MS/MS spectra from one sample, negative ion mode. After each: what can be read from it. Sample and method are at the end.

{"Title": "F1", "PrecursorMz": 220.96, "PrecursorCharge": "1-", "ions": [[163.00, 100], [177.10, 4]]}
Ion formula probably C8H5Cl2O3-. What was isolated is the M+2 isotope of that ion. Retention time: 29.5 min. CE 35.

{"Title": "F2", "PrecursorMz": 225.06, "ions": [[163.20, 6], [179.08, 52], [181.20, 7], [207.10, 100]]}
Ion formula probably C7H13O8-. This scan alone may not settle the call. Retention time: 29.4 min. CE 35.

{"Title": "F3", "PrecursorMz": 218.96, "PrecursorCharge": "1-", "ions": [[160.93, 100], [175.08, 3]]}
Composition C8H5Cl2O3-; not identified further. This scan alone may not settle the call. Retention time: 29.4 min. CE 35.

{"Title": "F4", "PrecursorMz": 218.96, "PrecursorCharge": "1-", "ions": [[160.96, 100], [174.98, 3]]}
[M-H]- of C8H6Cl2O3; best candidate, uncertain: 2,4-Dichlorophenoxyacetic acid, O=C(O)COc1ccc(Cl)cc1Cl. Retention time: 29.5 min. CE 35.
Chance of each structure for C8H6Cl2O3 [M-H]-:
- 2,4-Dichlorophenoxyacetic acid, O=C(O)COc1ccc(Cl)cc1Cl 0.56
- none of these 0.44

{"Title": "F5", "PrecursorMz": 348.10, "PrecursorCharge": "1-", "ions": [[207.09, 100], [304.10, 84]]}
[M-H]- of C16H19N3O4S; a weak lead is Ampicillin, CC1(C)SC2C(NC(=O)C(N)c3ccccc3)C(=O)N2C1C(=O)O or something close to it. This scan alone may not settle the call. Retention time: 29.4 min. CE 35.
Chance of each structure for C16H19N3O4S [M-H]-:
- Ampicillin, CC1(C)SC2C(NC(=O)C(N)c3ccccc3)C(=O)N2C1C(=O)O 0.56
- CC1(C)SC2CN(NC(=O)Cc3ccccc3)C(=O)N2C1C(=O)O 0.06
- Penicillin T, CC1(C)SC2C(NC(=O)Cc3ccc(N)cc3)C(=O)N2C1C(=O)O 0.06
- cephradine, CC1=C(C(=O)O)N2C(=O)C(NC(=O)C(N)C3=CCC=CC3)C2SC1 0.04
- none of these 0.28

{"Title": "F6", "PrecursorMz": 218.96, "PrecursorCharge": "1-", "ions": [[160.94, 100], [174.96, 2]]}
Ion formula probably C8H5Cl2O3-. Retention time: 29.4 min. CE 35.

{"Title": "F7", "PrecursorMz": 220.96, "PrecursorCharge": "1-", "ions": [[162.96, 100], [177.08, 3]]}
Composition C8H5Cl2O3-; not identified further. What was isolated is the M+2 isotope of that ion. Retention time: 29.5 min. CE 35.

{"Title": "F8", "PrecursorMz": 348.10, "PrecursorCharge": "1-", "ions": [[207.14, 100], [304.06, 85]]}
Ion formula probably C16H18N3O4S-. This scan alone may not settle the call. Retention time: 29.5 min. CE 35.

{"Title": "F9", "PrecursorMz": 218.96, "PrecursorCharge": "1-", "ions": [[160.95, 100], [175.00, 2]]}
Ion formula probably C8H5Cl2O3-. Retention time: 29.5 min. CE 35.

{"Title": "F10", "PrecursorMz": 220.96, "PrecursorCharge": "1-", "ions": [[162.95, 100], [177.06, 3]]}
Composition C8H5Cl2O3-; not identified further. What was isolated is the M+2 isotope of that ion. Retention time: 29.5 min. CE 35.

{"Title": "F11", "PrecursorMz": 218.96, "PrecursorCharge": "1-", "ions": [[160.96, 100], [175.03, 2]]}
Composition C8H5Cl2O3-; not identified further. Retention time: 29.5 min. CE 35.

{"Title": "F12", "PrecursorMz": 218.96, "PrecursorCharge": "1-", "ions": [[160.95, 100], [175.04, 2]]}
Ion formula probably C8H5Cl2O3-. Retention time: 29.4 min. CE 35.

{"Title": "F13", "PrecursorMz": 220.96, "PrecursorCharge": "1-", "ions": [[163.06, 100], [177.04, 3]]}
Ion formula probably C8H5Cl2O3-. What was isolated is the M+2 isotope of that ion. Retention time: 29.4 min. CE 35.

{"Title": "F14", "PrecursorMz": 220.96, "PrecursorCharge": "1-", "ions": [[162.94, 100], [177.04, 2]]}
[M-H]- of C8H6Cl2O3; best candidate, uncertain: 2,4-Dichlorophenoxyacetic acid, O=C(O)COc1ccc(Cl)cc1Cl. Likely class: Benzene and substituted derivatives. What was isolated is the M+2 isotope of that ion. Retention time: 29.5 min. CE 35.

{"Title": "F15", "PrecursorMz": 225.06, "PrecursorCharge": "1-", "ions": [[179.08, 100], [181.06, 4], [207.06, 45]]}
Ion formula probably C7H13O8-. This scan alone may not settle the call. Retention time: 29.5 min. CE 35.

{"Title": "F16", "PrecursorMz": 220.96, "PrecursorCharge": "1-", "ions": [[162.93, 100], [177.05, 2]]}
Composition C8H5Cl2O3-; not identified further. What was isolated is the M+2 isotope of that ion. Retention time: 29.4 min. CE 35.

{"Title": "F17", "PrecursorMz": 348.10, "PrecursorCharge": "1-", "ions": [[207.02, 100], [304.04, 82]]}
Ion formula probably C16H18N3O4S-. This scan alone may not settle the call. Retention time: 29.5 min. CE 35.

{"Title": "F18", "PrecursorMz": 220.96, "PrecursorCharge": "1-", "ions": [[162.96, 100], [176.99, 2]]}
Composition C8H5Cl2O3-; not identified further. What was isolated is the M+2 isotope of that ion. Retention time: 29.4 min. CE 35.

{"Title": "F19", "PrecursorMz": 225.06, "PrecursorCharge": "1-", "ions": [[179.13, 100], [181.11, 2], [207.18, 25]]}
Ion formula probably C7H13O8-. This scan alone may not settle the call. Retention time: 29.5 min. CE 35.

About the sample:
Listed for the study as a whole: Jatropha curcas, blank sample
Instrument: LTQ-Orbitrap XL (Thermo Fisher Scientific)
Sample: isolate: KDRI2022_SE15_JC0001; organism: Jatropha curcas; tissue: fruit; dev stage: stage 1 (female flower-buds)
Title: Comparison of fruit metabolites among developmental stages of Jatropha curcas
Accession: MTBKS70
